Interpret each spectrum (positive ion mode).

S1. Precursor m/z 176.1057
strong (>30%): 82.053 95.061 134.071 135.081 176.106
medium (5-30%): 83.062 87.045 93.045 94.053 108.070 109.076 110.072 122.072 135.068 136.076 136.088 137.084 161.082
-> Low-mass fragments fit 134.071 C7H8N3+, 122.072 C6H8N3+, 110.072 C5H8N3+, 109.076 C6H9N2+. Retention time: 366 s.

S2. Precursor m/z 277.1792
strong (>30%): 137.060 [C8H9O2+] 149.023 [C8H5O3+]
medium (5-30%): 81.070 [C6H9+] 87.045 109.065 [C7H9O+] 111.044 [C6H7O2+] 138.063 147.117 [C11H15+] 161.098 172.097 203.179 [C15H23+] 231.174 [C16H23O+] 277.180 [precursor]
weak (<5%): 95.087 135.117 [C10H15+] 149.096 175.114 249.186 [C16H25O2+]
-> Ion C17H25O3+, likely [M+H]+ of C17H24O3; structure open. Retention time: 367 s.

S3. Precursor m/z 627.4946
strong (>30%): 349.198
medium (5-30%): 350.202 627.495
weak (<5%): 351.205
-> Best ion formula, uncertain: C38H68NaO5+. Another ion of the same compound would help confirm this. Retention time: 367 s.

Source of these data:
Organism: Zea mays
Acquired on: Q-Exactive
Run details: health: healthy; method: Q-Exactive LC-MS/MS
Title: 3D-Maize I
